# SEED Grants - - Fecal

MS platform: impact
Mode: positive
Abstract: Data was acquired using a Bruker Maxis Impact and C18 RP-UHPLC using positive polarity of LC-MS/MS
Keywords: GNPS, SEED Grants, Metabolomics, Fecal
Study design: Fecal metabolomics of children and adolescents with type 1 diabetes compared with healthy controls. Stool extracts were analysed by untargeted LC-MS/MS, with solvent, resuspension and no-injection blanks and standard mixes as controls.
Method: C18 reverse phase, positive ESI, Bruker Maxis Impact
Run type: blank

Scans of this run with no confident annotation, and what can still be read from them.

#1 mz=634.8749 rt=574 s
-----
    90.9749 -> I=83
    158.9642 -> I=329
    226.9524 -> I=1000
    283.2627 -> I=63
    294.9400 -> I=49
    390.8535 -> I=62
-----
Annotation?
Reads as inorganic or metal-containing ion. (p = 0.80)

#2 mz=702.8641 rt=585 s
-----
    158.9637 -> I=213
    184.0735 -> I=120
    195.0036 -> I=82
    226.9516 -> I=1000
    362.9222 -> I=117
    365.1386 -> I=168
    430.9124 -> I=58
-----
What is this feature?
Probably not a sample metabolite as such: salt cluster ion, C7H14O21P2Na9+. (p = 0.82)

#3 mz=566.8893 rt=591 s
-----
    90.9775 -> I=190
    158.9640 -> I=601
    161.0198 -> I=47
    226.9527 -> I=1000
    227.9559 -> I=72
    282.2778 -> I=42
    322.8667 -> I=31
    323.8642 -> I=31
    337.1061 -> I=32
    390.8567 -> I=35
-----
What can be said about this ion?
Reads as inorganic or metal-containing ion. (p = 0.80)

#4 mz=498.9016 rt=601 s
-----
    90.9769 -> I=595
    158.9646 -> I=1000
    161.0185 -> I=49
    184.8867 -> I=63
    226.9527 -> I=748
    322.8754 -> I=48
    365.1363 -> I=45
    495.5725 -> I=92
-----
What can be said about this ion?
Probably not a sample metabolite as such: salt cluster ion, C7H3O10F6Na6+. (p = 0.96)

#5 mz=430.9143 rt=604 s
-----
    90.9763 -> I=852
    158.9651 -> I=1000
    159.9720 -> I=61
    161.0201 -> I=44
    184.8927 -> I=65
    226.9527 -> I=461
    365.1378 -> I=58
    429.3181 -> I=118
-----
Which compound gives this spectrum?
Reads as inorganic or metal-containing ion. (p = 0.80)

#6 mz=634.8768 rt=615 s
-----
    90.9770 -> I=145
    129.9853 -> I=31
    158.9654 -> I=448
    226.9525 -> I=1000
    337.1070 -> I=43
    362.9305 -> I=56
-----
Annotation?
Reads as inorganic or metal-containing ion. (p = 0.80)

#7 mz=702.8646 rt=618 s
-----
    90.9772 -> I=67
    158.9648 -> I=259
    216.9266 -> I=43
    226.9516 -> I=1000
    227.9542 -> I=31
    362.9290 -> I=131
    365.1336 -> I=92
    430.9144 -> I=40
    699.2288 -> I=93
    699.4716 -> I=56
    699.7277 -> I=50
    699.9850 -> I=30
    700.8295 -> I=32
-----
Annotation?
Probably not a sample metabolite as such: salt cluster ion, C7H14O21P2Na9+. (p = 0.82)

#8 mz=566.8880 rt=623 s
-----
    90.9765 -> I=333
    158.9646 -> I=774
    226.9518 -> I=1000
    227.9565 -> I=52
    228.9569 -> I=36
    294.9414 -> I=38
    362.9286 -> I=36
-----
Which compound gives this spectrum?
Reads as inorganic or metal-containing ion. (p = 0.80)

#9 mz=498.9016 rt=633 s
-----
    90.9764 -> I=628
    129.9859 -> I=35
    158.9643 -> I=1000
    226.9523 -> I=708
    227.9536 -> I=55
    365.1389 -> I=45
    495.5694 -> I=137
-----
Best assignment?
Probably not a sample metabolite as such: salt cluster ion, C7H3O10F6Na6+. (p = 0.96)

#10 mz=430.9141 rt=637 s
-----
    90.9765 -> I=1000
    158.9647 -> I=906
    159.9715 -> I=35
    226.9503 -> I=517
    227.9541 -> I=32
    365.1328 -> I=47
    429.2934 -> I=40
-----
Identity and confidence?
Reads as inorganic or metal-containing ion. (p = 0.80)

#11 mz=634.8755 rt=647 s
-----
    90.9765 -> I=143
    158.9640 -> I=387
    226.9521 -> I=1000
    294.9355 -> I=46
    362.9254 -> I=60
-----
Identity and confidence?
Reads as inorganic or metal-containing ion. (p = 0.80)

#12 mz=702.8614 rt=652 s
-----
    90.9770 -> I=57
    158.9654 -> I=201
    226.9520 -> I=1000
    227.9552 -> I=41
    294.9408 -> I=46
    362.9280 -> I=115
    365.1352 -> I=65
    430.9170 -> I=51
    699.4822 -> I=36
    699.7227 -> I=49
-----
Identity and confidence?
Probably not a sample metabolite as such: salt cluster ion, C7H14O21P2Na9+. (p = 0.82)

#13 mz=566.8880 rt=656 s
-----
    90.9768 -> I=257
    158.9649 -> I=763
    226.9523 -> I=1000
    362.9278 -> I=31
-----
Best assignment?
Reads as inorganic or metal-containing ion. (p = 0.80)

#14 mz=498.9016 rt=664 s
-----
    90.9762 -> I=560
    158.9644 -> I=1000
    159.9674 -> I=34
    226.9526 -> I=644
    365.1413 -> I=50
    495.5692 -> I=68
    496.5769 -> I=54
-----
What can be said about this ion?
Probably not a sample metabolite as such: salt cluster ion, C7H3O10F6Na6+. (p = 0.96)

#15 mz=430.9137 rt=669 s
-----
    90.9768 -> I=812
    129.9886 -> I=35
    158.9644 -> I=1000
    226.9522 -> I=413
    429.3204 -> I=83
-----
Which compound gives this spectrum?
Reads as inorganic or metal-containing ion. (p = 0.80)

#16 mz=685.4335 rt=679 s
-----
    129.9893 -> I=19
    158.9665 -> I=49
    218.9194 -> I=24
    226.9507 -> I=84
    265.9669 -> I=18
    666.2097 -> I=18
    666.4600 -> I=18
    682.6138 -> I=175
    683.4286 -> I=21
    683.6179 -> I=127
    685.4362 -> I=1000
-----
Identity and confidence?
Ion formula probably C42H63NaO4P+. This ion alone may not settle the call.

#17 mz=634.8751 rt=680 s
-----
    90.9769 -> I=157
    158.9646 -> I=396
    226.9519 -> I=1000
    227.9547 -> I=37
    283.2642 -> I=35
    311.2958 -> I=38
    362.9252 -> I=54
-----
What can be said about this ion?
Reads as inorganic or metal-containing ion. (p = 0.80)

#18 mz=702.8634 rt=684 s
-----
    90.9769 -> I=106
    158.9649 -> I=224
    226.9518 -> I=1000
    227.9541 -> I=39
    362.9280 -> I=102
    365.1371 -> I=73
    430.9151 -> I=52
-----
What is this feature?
Probably not a sample metabolite as such: salt cluster ion, C7H14O21P2Na9+. (p = 0.82)

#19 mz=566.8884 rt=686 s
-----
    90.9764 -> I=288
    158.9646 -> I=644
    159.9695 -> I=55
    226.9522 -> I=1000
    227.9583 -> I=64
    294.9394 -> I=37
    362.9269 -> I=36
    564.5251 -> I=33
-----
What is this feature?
Reads as inorganic or metal-containing ion. (p = 0.80)

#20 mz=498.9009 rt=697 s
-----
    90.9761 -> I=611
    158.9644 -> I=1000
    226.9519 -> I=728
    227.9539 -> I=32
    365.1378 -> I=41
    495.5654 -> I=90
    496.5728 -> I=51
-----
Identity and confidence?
Probably not a sample metabolite as such: salt cluster ion, C7H3O10F6Na6+. (p = 0.96)

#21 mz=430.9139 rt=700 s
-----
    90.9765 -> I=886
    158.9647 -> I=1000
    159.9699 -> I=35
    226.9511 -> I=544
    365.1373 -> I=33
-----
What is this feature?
Reads as inorganic or metal-containing ion. (p = 0.80)

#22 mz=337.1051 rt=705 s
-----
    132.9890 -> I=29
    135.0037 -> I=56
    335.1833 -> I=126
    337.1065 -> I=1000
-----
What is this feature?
Ion formula probably C18H18NaO5+.
